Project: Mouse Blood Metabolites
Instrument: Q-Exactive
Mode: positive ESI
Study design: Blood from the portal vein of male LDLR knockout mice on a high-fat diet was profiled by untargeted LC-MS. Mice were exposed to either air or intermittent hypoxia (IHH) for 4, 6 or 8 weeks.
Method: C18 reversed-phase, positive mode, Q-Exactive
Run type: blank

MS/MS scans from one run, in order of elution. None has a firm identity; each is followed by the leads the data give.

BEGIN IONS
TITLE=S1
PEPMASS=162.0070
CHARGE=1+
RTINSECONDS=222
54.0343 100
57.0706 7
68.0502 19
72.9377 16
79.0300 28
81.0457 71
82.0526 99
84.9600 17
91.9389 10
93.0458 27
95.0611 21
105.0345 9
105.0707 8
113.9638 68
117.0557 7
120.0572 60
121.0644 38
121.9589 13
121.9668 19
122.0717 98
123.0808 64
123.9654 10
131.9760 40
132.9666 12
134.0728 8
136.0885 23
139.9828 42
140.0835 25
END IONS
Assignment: Reads as inorganic or metal-containing ion. This scan alone may not settle the call. Estimated probability 0.78.

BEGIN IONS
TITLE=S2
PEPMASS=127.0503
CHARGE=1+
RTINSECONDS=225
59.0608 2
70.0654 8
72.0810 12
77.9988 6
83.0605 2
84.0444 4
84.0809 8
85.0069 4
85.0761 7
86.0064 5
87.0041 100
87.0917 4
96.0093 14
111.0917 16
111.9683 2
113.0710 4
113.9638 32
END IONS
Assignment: Ion formula probably C5H7N2O2+. The call may need more than this one scan. Some main peaks are unassigned, so the spectrum may be mixed.

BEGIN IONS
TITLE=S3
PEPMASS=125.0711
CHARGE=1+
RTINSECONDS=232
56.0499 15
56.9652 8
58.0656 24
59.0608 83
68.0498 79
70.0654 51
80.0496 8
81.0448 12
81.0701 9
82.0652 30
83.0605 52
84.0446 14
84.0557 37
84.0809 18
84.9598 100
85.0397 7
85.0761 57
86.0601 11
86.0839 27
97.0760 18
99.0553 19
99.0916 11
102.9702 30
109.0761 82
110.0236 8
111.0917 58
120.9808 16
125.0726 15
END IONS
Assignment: Ion formula probably C6H9N2O+. Another ion of the same compound would help confirm this. Estimated probability 0.54.
Assigned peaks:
125.0726 = precursor
99.0553 = C4H7N2O+ (loss of C2H2)
97.0760 = C5H9N2+ (loss of CO)
86.0601 = C4H8NO+ (loss of C2HN)
85.0397 = C3H5N2O+ (loss of C3H4)
84.0446 = C4H6NO+ (loss of C2H3N)
83.0605 = C4H7N2+ (loss of C2H2O)
82.0652 = C5H8N+ (loss of HNCO)
81.0448 = C4H5N2+ (loss of C2H4O)
80.0496 = C5H6N+ (loss of CH3NO)
70.0654 = C4H8N+ (loss of C2HNO)
68.0498 = C4H6N+ (loss of C2H3NO)
59.0608 = C2H7N2+ (loss of C4H2O)
58.0656 = C3H8N+ (loss of C3HNO)
56.0499 = C3H6N+ (loss of C3H3NO)

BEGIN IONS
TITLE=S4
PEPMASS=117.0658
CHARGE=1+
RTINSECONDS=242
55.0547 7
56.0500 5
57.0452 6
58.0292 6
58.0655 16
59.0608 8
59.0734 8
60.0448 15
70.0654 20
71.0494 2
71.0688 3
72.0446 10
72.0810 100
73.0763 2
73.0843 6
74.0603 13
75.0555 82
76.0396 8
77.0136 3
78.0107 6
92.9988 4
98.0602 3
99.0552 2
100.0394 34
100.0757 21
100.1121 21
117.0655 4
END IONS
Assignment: C4H9N2O2+; most likely C4H8N2O2 as [M+H]+. No structure assigned. Estimated probability 0.82.
Assigned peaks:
117.0655 = precursor
100.0394 = C4H6NO2+ (loss of NH3)
76.0396 = C2H6NO2+ (loss of C2H3N)
75.0555 = C2H7N2O+ (loss of C2H2O)
74.0603 = C3H8NO+ (loss of HNCO)
72.0446 = C3H6NO+ (loss of CH3NO)
60.0448 = C2H6NO+ (loss of C2H3NO)
59.0608 = C2H7N2+ (loss of C2H2O2)
58.0655 = C3H8N+ (loss of CHNO2)
58.0292 = C2H4NO+ (loss of C2H5NO)
57.0452 = C2H5N2+ (loss of C2H4O2)
56.0500 = C3H6N+ (loss of CH3NO2)

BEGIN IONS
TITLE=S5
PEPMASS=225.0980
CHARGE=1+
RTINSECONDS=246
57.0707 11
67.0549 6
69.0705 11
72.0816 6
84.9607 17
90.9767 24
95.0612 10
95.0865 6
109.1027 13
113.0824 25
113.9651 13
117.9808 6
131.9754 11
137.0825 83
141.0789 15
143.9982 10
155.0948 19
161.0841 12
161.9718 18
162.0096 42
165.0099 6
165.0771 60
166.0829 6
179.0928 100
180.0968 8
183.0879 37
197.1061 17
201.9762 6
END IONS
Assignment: C9H13N4O3+; most likely C9H12N4O3 as [M+H]+. No structure assigned. Estimated probability 0.76.
Assigned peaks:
183.0879 = C7H11N4O2+ (loss of C2H2O)
179.0928 = C8H11N4O+ (loss of CH2O2)
165.0771 = C7H9N4O+ (loss of C2H4O2)
161.0841 = C8H9N4+ (loss of CH2O2 + H2O)
137.0825 = C6H9N4+ (loss of C3H4O3)
113.0824 = C4H9N4+
95.0865 = C7H11+
95.0612 = C5H7N2+
72.0816 = C4H10N+
69.0705 = C5H9+
67.0549 = C5H7+
57.0707 = C4H9+

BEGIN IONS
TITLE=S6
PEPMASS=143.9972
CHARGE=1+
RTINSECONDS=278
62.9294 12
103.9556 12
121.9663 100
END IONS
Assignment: Reads as inorganic or metal-containing ion. Estimated probability 0.80.

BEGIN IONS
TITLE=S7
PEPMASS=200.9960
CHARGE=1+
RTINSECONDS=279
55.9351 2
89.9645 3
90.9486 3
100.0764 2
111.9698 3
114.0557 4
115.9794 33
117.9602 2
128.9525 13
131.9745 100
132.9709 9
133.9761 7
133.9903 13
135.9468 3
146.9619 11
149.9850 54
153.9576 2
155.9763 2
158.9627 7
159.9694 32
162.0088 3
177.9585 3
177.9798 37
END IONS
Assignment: Reads as inorganic or metal-containing ion. Estimated probability 0.80.

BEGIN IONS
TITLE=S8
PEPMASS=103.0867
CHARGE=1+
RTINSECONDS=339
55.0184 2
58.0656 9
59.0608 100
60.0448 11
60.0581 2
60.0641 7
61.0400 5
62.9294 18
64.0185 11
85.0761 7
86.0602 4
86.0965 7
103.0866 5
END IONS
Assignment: C4H11N2O+; most likely C4H10N2O as [M+H]+. No structure assigned. Estimated probability 0.84.
Assigned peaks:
103.0866 = precursor
86.0602 = C4H8NO+ (loss of NH3)
85.0761 = C4H9N2+ (loss of H2O)
60.0448 = C2H6NO+ (loss of C2H5N)
59.0608 = C2H7N2+ (loss of C2H4O)
58.0656 = C3H8N+ (loss of CH3NO)

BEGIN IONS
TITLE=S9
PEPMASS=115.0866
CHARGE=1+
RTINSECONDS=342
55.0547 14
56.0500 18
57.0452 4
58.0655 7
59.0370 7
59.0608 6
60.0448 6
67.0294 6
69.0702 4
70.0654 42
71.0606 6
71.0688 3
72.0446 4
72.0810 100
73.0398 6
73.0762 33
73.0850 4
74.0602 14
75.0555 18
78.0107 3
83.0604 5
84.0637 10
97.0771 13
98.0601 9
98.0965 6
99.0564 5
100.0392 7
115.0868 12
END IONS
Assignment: C5H11N2O+; most likely C5H10N2O as [M+H]+. No structure assigned. Estimated probability 0.89.
Assigned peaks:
115.0868 = precursor
99.0564 = C4H7N2O+ (loss of CH4)
98.0601 = C5H8NO+ (loss of NH3)
97.0771 = C5H9N2+ (loss of H2O)
83.0604 = C4H7N2+ (loss of CH4O)
75.0555 = C2H7N2O+ (loss of C3H4)
74.0602 = C3H8NO+ (loss of C2H3N)
73.0762 = C3H9N2+ (loss of C2H2O)
73.0398 = C2H5N2O+ (loss of C3H6)
72.0810 = C4H10N+ (loss of HNCO)
71.0606 = C3H7N2+ (loss of C2H4O)
70.0654 = C4H8N+ (loss of CH3NO)
67.0294 = C3H3N2+ (loss of C2H8O)
60.0448 = C2H6NO+ (loss of C3H5N)
59.0608 = C2H7N2+ (loss of C3H4O)
58.0655 = C3H8N+ (loss of C2H3NO)
56.0500 = C3H6N+ (loss of C2H5NO)
55.0547 = C4H7+ (loss of CH4N2O)

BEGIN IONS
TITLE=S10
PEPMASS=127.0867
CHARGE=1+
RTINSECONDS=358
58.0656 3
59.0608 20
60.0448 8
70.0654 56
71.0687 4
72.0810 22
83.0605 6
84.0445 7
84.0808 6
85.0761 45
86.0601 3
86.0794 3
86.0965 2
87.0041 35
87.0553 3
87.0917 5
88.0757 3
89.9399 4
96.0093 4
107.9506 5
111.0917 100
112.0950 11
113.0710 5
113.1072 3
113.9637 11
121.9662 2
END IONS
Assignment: Composition C6H11N2O+; not identified further.

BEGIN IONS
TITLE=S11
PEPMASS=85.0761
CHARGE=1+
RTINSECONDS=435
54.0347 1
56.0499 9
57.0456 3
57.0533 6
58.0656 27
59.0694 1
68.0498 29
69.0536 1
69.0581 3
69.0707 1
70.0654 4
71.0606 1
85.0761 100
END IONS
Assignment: C4H9N2+; most likely C4H8N2 as [M+H]+. No structure assigned. Estimated probability 0.86.
Assigned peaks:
85.0761 = precursor
71.0606 = C3H7N2+ (loss of CH2)
68.0498 = C4H6N+ (loss of NH3)
58.0656 = C3H8N+ (loss of HCN)
57.0456 = C2H5N2+ (loss of C2H4)
56.0499 = C3H6N+ (loss of CH3N)

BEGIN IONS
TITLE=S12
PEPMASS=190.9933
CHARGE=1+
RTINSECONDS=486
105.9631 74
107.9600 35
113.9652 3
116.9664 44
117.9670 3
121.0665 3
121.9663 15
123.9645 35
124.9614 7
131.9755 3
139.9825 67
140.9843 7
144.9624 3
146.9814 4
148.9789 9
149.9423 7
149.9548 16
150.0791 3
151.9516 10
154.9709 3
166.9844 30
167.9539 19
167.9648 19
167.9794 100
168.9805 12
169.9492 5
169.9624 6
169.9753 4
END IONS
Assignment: Reads as inorganic or metal-containing ion. Estimated probability 0.80.

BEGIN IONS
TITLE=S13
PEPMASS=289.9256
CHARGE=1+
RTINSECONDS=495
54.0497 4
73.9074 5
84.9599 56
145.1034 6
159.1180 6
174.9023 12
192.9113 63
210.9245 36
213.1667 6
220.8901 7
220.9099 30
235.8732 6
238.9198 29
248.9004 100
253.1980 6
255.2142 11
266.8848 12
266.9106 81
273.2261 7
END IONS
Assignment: Reads as inorganic or metal-containing ion. Estimated probability 0.80.

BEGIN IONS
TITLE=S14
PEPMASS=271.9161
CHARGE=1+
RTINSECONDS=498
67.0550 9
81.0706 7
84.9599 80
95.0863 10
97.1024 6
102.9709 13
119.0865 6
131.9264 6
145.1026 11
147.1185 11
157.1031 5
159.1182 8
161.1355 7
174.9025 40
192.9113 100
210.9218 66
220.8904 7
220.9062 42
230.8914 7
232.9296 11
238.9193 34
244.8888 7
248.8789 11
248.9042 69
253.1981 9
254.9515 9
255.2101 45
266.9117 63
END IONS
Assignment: Reads as inorganic or metal-containing ion. Estimated probability 0.80.

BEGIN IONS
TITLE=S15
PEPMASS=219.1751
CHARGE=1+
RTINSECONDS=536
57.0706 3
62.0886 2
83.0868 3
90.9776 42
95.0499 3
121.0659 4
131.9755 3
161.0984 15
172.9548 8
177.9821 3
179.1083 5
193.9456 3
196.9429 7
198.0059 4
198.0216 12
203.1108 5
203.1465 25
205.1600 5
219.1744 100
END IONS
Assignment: C15H23O+; most likely C15H22O as [M+H]+. No structure assigned.

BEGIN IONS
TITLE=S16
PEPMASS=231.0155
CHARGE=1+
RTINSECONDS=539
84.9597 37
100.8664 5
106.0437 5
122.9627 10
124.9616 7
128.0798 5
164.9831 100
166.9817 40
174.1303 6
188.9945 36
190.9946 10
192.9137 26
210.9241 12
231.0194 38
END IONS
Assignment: Reads as inorganic or metal-containing ion. Estimated probability 0.80.
